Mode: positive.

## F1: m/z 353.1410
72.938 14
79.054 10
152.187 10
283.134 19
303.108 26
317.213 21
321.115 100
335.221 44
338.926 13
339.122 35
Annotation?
Neutral losses: CH4O to 321.115. Small ions: 79.054 C6H7+. The spectrum may be mixed. RT = 11.3 min Energy setting: 32.

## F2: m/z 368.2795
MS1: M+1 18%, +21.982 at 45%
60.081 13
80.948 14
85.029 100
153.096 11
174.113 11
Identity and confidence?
Formula candidates: C21H38NO4+ (70% of fragment height). If C21H38NO4+: peaks explained: 174.113 C8H16NO3+, 85.029 C4H5O2+, 60.081 C3H10N+. RT = 12.6 min Energy setting: 32.

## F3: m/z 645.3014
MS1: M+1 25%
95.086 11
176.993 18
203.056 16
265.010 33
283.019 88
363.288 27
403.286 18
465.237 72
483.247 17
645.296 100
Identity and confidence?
Neutral losses: C6H10O5 to 483.247, C6H12O6 to 465.237. Small ions: 95.086 C7H11+. RT = 14.1 min Energy setting: 32.

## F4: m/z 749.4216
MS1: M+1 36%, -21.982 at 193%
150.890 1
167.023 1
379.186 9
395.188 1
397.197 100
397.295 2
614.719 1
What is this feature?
Formula candidates: C35H67NaO13P+ (88% of fragment height). Top candidate: [M+Na]+ of C35H67O13P. RT = 10.8 min Energy setting: 32.

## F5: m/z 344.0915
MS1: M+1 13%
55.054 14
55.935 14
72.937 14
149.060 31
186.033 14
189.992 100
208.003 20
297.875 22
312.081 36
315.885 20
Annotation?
Small ions: 55.054 C4H7+. RT = 12.7 min Energy setting: 32.

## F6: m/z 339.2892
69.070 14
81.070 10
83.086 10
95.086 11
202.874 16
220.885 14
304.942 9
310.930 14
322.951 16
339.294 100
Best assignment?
Small ions: 95.086 C7H11+, 83.086 C6H11+, 81.070 C6H9+, 69.070 C5H9+. The spectrum may be mixed. RT = 14.8 min Energy setting: 32.

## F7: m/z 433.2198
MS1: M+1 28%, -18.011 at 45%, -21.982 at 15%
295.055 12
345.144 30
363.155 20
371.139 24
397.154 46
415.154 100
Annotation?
Tentative composition C22H34NaO7+. This ion alone may not settle the call. RT = 11.0 min Energy setting: 32.

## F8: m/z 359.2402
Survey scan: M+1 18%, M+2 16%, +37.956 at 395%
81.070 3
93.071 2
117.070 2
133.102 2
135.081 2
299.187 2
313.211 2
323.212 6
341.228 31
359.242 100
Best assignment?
Small ions: 135.081 C9H11O+, 117.070 C9H9+, 81.070 C6H9+. RT = 10.7 min Energy setting: 32.

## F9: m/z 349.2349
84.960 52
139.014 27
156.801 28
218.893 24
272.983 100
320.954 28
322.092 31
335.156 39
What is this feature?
Tentative composition C19H34NaO4+. This ion alone may not settle the call. The spectrum may be mixed. RT = 14.1 min Energy setting: 32.

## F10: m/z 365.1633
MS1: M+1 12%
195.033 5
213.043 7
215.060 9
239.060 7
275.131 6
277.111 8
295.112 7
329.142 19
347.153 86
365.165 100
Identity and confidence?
Neutral losses: H2O to 347.153, 2 H2O to 329.142. RT = 11.2 min Energy setting: 32.

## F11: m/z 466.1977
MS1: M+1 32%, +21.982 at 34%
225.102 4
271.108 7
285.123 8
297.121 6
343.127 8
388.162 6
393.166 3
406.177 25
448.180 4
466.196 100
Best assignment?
Ion C25H28N3O6+, likely [M+H]+ of C25H27N3O6; structure open. Class: Tetrapyrroles and derivatives. Confidence 0.74. RT = 12.3 min Energy setting: 32.
Peak assignments: 225.102 = C14H13N2O+; 271.108 = C15H15N2O3+; 285.123 = C16H17N2O3+; 297.121 = C14H19NO6+•; 388.162 = C20H24N2O6+•; 406.177 = C23H24N3O4+; 466.196 = C25H28N3O6+ (precursor)
Possible structures for C25H27N3O6 [M+H]+ (probability): C=CC1=C(C)C(=Cc2[nH]c(C=C3NC(=O)C(C)=C3CCC(=O)O)c(CCC(=O)O)c2C)NC1=O: 0.30; Uroerythrin, C=CC1=C(C)C(=O)N=C1C=c1[nH]c(=Cc2[nH]c(O)c(C)c2CCC(=O)O)c(CCC(=O)O)c1C: 0.30; other: 0.40

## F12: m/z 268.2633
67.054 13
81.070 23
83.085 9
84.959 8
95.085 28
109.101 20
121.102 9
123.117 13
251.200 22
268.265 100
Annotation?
Ion C17H34NO+, likely [M+H]+ of C17H33NO; structure open. Confidence 0.78. The spectrum may be mixed. RT = 13.5 min Energy setting: 32.
Peak assignments: 67.054 = C5H7+; 81.070 = C6H9+; 83.085 = C6H11+; 95.085 = C7H11+; 109.101 = C8H13+; 121.102 = C9H13+; 123.117 = C9H15+; 268.265 = C17H34NO+ (precursor)

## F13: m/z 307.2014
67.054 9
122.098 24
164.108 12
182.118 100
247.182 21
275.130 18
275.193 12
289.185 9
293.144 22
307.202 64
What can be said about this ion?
Tentative composition C17H27N2O3+. This scan alone may not settle the call. Confidence 0.74. The spectrum may be mixed. RT = 11.3 min Energy setting: 32.
Peak assignments: 67.054 = C5H7+; 164.108 = C10H14NO+; 182.118 = C10H16NO2+; 247.182 = C15H23N2O+; 307.202 = C17H27N2O3+ (precursor)

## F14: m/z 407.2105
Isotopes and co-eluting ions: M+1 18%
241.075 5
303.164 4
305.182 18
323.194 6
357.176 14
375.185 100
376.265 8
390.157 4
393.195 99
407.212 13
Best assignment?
Neutral losses: CH4O to 375.185. Formula candidates: C19H37O5P2+ (60% of fragment height). RT = 12.4 min Energy setting: 32.

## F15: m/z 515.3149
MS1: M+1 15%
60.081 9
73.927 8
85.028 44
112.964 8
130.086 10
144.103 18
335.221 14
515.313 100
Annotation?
Small ions: 85.028 C4H5O2+, 60.081 C3H10N+. Commonly read as 85.028 (the acylcarnitine marker), though other structures fit. RT = 12.3 min Energy setting: 32.

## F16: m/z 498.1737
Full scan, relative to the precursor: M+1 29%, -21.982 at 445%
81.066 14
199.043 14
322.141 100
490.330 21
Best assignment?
Ion C24H29NNaO9+, likely [M+Na]+ of C24H29NO9; structure open. This ion alone may not settle the call. Confidence 0.79. RT = 11.5 min Energy setting: 32.
Peak assignments: 322.141 = C18H21NNaO3+

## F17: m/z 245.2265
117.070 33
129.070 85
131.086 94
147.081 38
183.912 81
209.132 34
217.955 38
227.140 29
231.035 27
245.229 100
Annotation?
Small ions: 131.086 C10H11+, 117.070 C9H9+. The spectrum may be mixed. RT = 12.4 min Energy setting: 32.

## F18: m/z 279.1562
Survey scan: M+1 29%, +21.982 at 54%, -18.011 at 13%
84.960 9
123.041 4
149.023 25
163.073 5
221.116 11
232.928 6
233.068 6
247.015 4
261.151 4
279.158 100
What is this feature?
Unassigned. RT = 11.1 min Energy setting: 32.

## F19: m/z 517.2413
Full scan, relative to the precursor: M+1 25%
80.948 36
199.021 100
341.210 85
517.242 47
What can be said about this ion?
Tentative composition C26H38NaO9+. Confidence 0.89. RT = 13.8 min Energy setting: 32.
Peak assignments: 199.021 = C6H8NaO6+; 517.242 = C26H38NaO9+ (precursor)

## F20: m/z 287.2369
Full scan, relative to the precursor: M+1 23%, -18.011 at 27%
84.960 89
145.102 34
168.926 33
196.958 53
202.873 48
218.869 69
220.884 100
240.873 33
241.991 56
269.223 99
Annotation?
Small ions: 145.102 C11H13+. RT = 14.7 min Energy setting: 32.

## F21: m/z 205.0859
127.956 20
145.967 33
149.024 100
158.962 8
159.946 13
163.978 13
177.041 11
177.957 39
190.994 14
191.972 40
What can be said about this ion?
Tentative composition C12H13O3+. Much of the strong signal is not assigned to this ion. The spectrum may be mixed. RT = 14.4 min Energy setting: 32.

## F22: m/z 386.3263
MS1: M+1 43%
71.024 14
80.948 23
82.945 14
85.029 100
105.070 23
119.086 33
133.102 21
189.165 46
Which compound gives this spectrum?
Small ions: 133.102 C10H13+, 105.070 C8H9+, 85.029 C4H5O2+, 71.024 C2H3N2O+. RT = 13.9 min Energy setting: 32.

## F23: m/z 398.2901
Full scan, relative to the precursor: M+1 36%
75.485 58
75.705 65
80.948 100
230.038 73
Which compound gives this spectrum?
Tentative composition C22H40NO5+. This ion alone may not settle the call. Much of the strong signal is not assigned to this ion. RT = 13.2 min Energy setting: 32.

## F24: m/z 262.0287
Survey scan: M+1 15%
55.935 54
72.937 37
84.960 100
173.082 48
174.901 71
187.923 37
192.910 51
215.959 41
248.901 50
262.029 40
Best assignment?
Likely inorganic or metal-containing ion. Confidence 0.65. RT = 13.0 min Energy setting: 32.

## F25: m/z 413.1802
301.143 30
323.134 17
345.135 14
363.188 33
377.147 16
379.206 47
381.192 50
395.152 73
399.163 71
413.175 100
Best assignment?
Unassigned. The spectrum may be mixed. RT = 12.4 min Energy setting: 32.

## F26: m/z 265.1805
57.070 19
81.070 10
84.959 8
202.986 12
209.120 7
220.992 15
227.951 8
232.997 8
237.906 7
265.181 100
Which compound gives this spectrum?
Small ions: 81.070 C6H9+, 57.070 C4H9+. The spectrum may be mixed. RT = 13.0 min Energy setting: 32.

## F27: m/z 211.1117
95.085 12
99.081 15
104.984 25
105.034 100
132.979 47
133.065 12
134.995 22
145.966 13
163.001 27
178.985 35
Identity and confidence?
Unassigned. The spectrum may be mixed. RT = 13.7 min Energy setting: 32.

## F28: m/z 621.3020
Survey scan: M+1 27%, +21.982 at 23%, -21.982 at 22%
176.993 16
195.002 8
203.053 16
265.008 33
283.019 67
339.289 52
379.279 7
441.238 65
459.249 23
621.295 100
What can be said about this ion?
Neutral losses: C6H10O5 to 459.249, C6H12O6 to 441.238. RT = 14.9 min Energy setting: 32.

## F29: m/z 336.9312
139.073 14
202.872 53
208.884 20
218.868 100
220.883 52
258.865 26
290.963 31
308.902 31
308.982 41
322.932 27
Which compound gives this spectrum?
Likely inorganic or metal-containing ion. Confidence 0.80. The spectrum may be mixed. RT = 13.6 min Energy setting: 32.

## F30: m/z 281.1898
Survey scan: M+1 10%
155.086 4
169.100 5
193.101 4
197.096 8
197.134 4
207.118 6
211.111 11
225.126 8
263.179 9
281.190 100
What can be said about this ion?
Composition C20H25O+; not identified further. May be an in-source fragment. Confidence 0.97. RT = 12.8 min Energy setting: 32.
Peak assignments: 155.086 = C12H11+; 193.101 = C15H13+; 197.096 = C14H13O+; 207.118 = C16H15+; 281.190 = C20H25O+ (precursor)

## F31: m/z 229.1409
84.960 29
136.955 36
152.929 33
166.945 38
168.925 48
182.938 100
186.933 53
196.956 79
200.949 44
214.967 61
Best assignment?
Unknown. The spectrum may be mixed. RT = 13.9 min Energy setting: 32.

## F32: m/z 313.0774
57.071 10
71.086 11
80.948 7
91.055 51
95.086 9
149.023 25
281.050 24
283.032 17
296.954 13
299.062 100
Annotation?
Small ions: 95.086 C7H11+, 91.055 C7H7+, 71.086 C5H11+. Commonly read as 91.055 (benzyl or tropylium), though other structures fit. The spectrum may be mixed. RT = 14.2 min Energy setting: 32.

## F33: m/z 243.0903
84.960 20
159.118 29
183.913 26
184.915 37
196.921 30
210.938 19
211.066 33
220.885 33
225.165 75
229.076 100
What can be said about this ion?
No confident match or formula. The spectrum may be mixed. RT = 11.6 min Energy setting: 32.

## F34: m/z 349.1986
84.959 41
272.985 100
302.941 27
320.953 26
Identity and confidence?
Tentative composition C18H30NaO5+. This ion alone may not settle the call. The spectrum may be mixed. RT = 14.2 min Energy setting: 32.

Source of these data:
MS platform: Thermo Q Exactive HF-X Orbitrap
This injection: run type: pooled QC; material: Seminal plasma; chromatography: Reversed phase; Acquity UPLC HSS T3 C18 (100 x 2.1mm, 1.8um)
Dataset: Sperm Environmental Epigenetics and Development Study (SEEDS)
